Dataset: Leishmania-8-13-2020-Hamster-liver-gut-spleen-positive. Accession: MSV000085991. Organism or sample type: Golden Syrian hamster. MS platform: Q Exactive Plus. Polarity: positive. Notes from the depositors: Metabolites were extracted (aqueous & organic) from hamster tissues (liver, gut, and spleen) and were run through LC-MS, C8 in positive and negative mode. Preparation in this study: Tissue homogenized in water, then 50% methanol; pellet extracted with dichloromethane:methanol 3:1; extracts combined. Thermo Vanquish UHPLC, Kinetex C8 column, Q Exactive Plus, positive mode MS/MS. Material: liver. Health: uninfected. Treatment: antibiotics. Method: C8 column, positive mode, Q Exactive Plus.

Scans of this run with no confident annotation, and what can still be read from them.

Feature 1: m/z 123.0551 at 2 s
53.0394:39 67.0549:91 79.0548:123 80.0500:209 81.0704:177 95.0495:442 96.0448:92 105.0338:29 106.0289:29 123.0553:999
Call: Ion formula C6H7N2O+; adduct and structure open.

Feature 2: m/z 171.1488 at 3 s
55.0550:444[C4H7+] 69.0705:287[C5H9+] 72.0450:856[C3H6NO+] 83.0860:412[C6H11+] 89.0714:812[C3H9N2O+] 93.0703:75[C7H9+] 97.0653:73[C6H9O+] 97.1016:142[C7H13+] 107.0858:75[C8H11+] 171.1493:999[C9H19N2O+ precursor]
Call: C9H19N2O+; most likely C9H18N2O as [M+H]+. No structure assigned. This scan alone may not settle the call. (p = 0.84).
Structure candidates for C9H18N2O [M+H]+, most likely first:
- 3-Cyclohexyl-1,1-dimethylurea, CN(C)C(=O)NC1CCCCC1, p=24%
- none of these, p=76%

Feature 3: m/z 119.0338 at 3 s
55.0186:189[C3H3O+] 61.0292:310[C2H5O2+] 71.0134:155[C3H3O2+] 72.0813:98 73.0289:997[C3H5O2+] 73.0847:232 83.0132:119[C4H3O2+] 91.0546:999 101.0238:347[C4H5O3+] 119.0341:507[C4H7O4+ precursor]
Call: C4H7O4+; most likely C4H6O4 as [M+H]+. No structure assigned. (p = 0.89)

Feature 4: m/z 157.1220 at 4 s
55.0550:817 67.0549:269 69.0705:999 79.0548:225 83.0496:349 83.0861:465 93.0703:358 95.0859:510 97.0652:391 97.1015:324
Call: Neutral losses: C2H4O2 to 97.1015. Fragments with one fitting formula: 97.1015 C7H13+, 97.0652 C6H9O+, 95.0859 C7H11+, 83.0861 C6H11+, 83.0496 C5H7O+, 69.0705 C5H9+, 67.0549 C5H7+, 55.0550 C4H7+.

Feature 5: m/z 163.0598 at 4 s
79.0547:377 81.0340:811[C5H5O+] 83.0133:497[C4H3O2+] 83.0497:383[C5H7O+] 93.0703:349 99.0445:331[C5H7O2+] 105.0339:999 107.0858:350 117.0548:420[C5H9O3+] 121.1014:272
Call: Ion formula C6H11O5+; adduct and structure open. (p = 0.98)

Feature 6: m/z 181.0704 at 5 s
67.0548:150[C5H7+] 69.0340:182[C4H5O+] 79.0548:176 81.0340:999[C5H5O+] 85.0289:115[C4H5O2+] 93.0704:175 107.0859:125 109.0287:588[C6H5O2+] 121.1014:115 181.0719:138[C6H13O6+ precursor]
Call: [M+H]+ of C6H12O6; a weak lead is myo-Inositol, OC1C(O)C(O)C(O)C(O)C1O or something close to it. Class: Organooxygen compounds. (p = 0.64).
Structure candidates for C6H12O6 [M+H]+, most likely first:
- myo-Inositol, OC1C(O)C(O)C(O)C(O)C1O, p=64%
- none of these, p=36%

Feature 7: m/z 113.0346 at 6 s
57.0342:45[C3H5O+] 67.0549:126 69.0341:200 70.0294:423[C3H4NO+] 71.0497:54 95.0245:29[C4H3N2O+] 95.0496:51 95.0859:79 96.0084:272[C4H2NO2+] 113.0348:999[C4H5N2O2+ precursor]
Call: [M+H]+ of C4H4N2O2; best candidate, uncertain: Uracil, O=c1cc[nH]c(=O)[nH]1. Class: Diazines. (p = 0.69).
Structure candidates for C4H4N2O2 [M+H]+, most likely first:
- Uracil, O=c1cc[nH]c(=O)[nH]1, p=69%
- none of these, p=31%

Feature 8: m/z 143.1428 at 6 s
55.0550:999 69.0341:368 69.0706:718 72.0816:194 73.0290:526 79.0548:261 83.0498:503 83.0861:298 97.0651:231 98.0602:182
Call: Fragments with one fitting formula: 83.0861 C6H11+, 72.0816 C4H10N+, 69.0706 C5H9+, 55.0550 C4H7+.

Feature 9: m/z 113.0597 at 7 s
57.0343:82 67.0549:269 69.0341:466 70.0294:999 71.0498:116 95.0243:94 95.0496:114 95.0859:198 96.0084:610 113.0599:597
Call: C6H9O2+; most likely C6H8O2 as [M+H]+. No structure assigned.

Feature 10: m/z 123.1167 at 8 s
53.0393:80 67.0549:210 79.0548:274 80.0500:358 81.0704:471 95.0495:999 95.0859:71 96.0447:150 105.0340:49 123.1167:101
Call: Ion formula C9H15+; adduct and structure open.

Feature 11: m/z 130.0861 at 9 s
56.0503:35 74.0241:12 84.0449:999[C4H6NO+] 84.0813:145[C5H10N+] 130.0866:30[C6H12NO2+ precursor]
Call: [M+H]+ of C6H11NO2; best candidate, uncertain: Pipecolic acid, O=C(O)C1CCCCN1. Class: Carboxylic acids and derivatives. (p = 0.65).
Structure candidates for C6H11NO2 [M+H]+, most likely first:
- Pipecolic acid, O=C(O)C1CCCCN1, p=65%
- none of these, p=35%

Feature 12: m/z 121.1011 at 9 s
55.0549:120[C4H7+] 65.0392:116[C5H5+] 67.0547:113[C5H7+] 79.0548:455[C6H7+] 91.0548:320[C7H7+] 93.0703:880[C7H9+] 95.0497:187 103.0546:999 105.0702:153[C8H9+] 121.1012:386[C9H13+ precursor]
Call: Ion formula C9H13+; adduct and structure open. (p = 1.00).
Structure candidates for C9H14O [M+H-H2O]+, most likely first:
- 2-methylocta-3,5,7-trien-2-ol, C=CC=CC=CC(C)(C)O, p=6%
- nona-3,5,7-trien-2-ol, CC=CC=CC=CC(C)O, p=6%
- 2,6-dimethylhept-5-en-3-yn-2-ol, CC(C)=CC#CC(C)(C)O, p=4%
- none of these, p=84%

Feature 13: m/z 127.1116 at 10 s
53.0393:255[C4H5+] 67.0548:381[C5H7+] 69.0341:184[C4H5O+] 71.0498:339[C4H7O+] 81.0340:999 81.0704:626[C6H9+] 84.0449:198 99.0446:194 109.0289:358 110.0239:507
Call: C8H15O+; most likely C8H14O as [M+H]+. No structure assigned. (p = 0.91).
Structure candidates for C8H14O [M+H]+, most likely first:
- Oct-1-en-3-one, C=CC(=O)CCCCC, p=27%
- 3-ethenylhex-1-en-3-ol, C=CC(O)(C=C)CCC, p=5%
- octa-1,5-dien-4-ol, C=CCC(O)C=CCC, p=4%
- 4-methylhepta-1,6-dien-4-ol, C=CCC(C)(O)CC=C, p=4%
- none of these, p=60%

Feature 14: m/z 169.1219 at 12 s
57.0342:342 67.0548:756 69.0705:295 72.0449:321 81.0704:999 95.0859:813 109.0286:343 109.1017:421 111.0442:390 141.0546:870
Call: Neutral losses: C2H4O2 to 109.1017. Fragments with one fitting formula: 109.1017 C8H13+, 95.0859 C7H11+, 81.0704 C6H9+, 69.0705 C5H9+, 67.0548 C5H7+, 57.0342 C3H5O+.

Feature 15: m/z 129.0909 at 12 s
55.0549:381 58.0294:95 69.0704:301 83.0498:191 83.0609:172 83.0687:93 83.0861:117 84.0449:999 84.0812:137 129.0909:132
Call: Neutral losses: CH2O2 to 83.0861, C2H6O to 83.0498, C2H4O2 to 69.0704. Fragments with one fitting formula: 84.0812 C5H10N+, 84.0449 C4H6NO+, 83.0861 C6H11+, 83.0609 C4H7N2+, 83.0498 C5H7O+, 69.0704 C5H9+, 58.0294 C2H4NO+, 55.0549 C4H7+. Often a marker: 84.0449 (glutamate or glutamine fragment); isomers are possible.

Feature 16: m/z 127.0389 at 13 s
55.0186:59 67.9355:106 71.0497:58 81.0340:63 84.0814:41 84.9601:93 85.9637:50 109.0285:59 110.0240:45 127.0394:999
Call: Neutral losses: H2O to 109.0285, CH2O2 to 81.0340. Fragments with one fitting formula: 81.0340 C5H5O+, 71.0497 C4H7O+, 55.0186 C3H3O+.

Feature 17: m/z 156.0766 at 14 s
74.0970:406 82.0529:19 83.0608:71[C4H7N2+ (*Cc1c[nH]cn1)] 93.0451:47[C5H5N2+] 95.0607:66[C5H7N2+] 96.9690:27 110.0715:999[C5H8N3+ histidine immonium] 112.0525:64 130.0629:267 156.0763:163[C6H10N3O2+ precursor]
Call: Likely histidine, NC(Cc1c[nH]cn1)C(=O)O (C6H9N3O2, [M+H]+). Class: Carboxylic acids and derivatives. (p = 0.89).
Structure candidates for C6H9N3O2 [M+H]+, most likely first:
- histidine, NC(Cc1c[nH]cn1)C(=O)O, p=89%
- none of these, p=11%

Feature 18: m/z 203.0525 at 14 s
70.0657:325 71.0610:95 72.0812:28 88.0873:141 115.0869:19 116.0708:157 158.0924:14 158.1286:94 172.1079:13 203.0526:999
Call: Unknown.

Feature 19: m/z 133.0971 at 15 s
70.0657:999[C4H8N+] 74.0243:55[C2H4NO2+] 87.0558:34 90.0554:151[C3H8NO2+] 91.0586:241 112.0219:35 113.0299:24 115.0869:49[C5H11N2O+] 116.0708:319[C5H10NO2+] 123.0792:70
Call: Likely Ornithine, NCCCC(N)C(=O)O (C5H12N2O2, [M+H]+). Class: Carboxylic acids and derivatives. (p = 0.80).
Structure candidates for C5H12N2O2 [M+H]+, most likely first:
- Ornithine, NCCCC(N)C(=O)O, p=80%
- none of these, p=20%

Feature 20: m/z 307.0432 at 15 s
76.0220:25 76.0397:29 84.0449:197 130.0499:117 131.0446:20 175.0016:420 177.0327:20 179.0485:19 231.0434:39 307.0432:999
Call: Neutral losses: C5H8O4 to 175.0016. Fragments with one fitting formula: 130.0499 C5H8NO3+, 84.0449 C4H6NO+, 76.0397 C2H6NO2+. Often a marker: 84.0449 (glutamate or glutamine fragment); isomers are possible.

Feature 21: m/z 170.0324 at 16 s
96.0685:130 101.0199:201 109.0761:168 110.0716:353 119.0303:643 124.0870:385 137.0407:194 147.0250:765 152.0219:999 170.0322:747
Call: Neutral losses: H2O to 152.0219.

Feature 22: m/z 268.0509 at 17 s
136.0618:92 137.0457:79 156.0422:89[C5H11KNO2+ (*C(C(=O)O)[N+](C)(C)C)] 164.9883:580[C5H6KN2S+] 180.9833:289[C5H6KN2OS+] 194.0145:61[C6H9KN3S+] 208.0304:40[C7H11KN3S+] 208.9781:55[C6H6KN2O2S+ (*C(Cc1cnc([S-])[nH]1)C(=O)O)] 224.0616:96[C8H15KN3S+] 268.0513:999[C9H15KN3O2S+ precursor]
Call: Likely Ergothioneine, C[N+](C)(C)C(Cc1cnc([S-])[nH]1)C(=O)O (C9H15N3O2S, [M+K]+). Class: Carboxylic acids and derivatives. This ion alone may not settle the call. (p = 0.72)

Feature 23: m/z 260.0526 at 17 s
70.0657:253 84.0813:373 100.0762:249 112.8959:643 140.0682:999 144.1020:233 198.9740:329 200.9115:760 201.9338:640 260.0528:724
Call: Fragments with one fitting formula: 100.0762 C5H10NO+, 70.0657 C4H8N+. Often a marker: 70.0657 (proline immonium); isomers are possible.

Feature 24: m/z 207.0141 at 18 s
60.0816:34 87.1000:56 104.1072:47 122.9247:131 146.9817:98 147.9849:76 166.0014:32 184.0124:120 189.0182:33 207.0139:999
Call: Best ion formula, uncertain: C5H9KN2NaO3+. This ion alone may not settle the call.

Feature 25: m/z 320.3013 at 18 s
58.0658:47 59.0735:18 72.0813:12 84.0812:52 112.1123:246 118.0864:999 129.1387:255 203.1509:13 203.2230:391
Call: Fragments with one fitting formula: 129.1387 C7H17N2+, 118.0864 C5H12NO2+, 112.1123 C7H14N+, 84.0812 C5H10N+.

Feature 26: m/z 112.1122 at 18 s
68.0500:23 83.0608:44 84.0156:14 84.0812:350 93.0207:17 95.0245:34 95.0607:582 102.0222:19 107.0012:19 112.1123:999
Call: Ion formula C7H14N+; adduct and structure open. Possibly formed in the source.

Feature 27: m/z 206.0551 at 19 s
60.0815:33 71.0733:23 84.0448:31 85.0289:44 86.0969:307[C5H12N+] 87.0331:17 118.0866:29 142.0321:68 146.9817:999[C2H5NaO4P+] 206.0554:547[C5H14NNaO4P+ precursor]
Call: Likely Phosphocholine, C[N+](C)(C)CCOP(=O)([O-])O (C5H14NO4P, [M+Na]+). Class: Organic phosphoric acids and derivatives. (p = 0.89).
Structure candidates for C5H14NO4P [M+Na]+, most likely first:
- Phosphocholine, C[N+](C)(C)CCOP(=O)([O-])O, p=89%
- none of these, p=11%

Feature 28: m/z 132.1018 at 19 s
69.0705:51[C5H9+] 86.0969:999[C5H12N+] 87.0557:29 90.0554:759[C3H8NO2+] 114.0662:18 132.1018:28[C6H14NO2+ precursor]
Call: [M+H]+ of C6H13NO2; a weak lead is Leucine, CC(C)CC(N)C(=O)O or something close to it. Class: Carboxylic acids and derivatives. (p = 0.55).
Structure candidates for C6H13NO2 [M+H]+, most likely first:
- Leucine, CC(C)CC(N)C(=O)O, p=55%
- Isoleucine, CCC(C)C(N)C(=O)O, p=6%
- none of these, p=39%

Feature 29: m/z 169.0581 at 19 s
100.0249:54 100.0763:25 118.0352:45 124.0367:66[C4H7NNaO2+] 128.0192:150 146.0299:88 151.0478:999[C5H8N2NaO2+] 152.0318:428[C5H7NNaO3+] 152.0705:49 169.0584:181[C5H10N2NaO3+ precursor]
Call: Likely Glutamine, NC(=O)CCC(N)C(=O)O (C5H10N2O3, [M+Na]+). Class: Carboxylic acids and derivatives. (p = 0.89).
Structure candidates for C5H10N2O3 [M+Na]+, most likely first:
- Glutamine, NC(=O)CCC(N)C(=O)O, p=89%
- none of these, p=11%

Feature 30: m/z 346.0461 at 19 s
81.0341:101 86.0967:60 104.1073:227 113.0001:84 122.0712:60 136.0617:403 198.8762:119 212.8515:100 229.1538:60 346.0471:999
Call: Fragments with one fitting formula: 122.0712 C6H8N3+, 104.1073 C5H14NO+, 86.0967 C5H12N+, 81.0341 C5H5O+. Often a marker: 104.1073 (choline); isomers are possible. Ranked ion formulas (unconfirmed): C10H14N5O5P2+ (score 0.09, explains 72%).
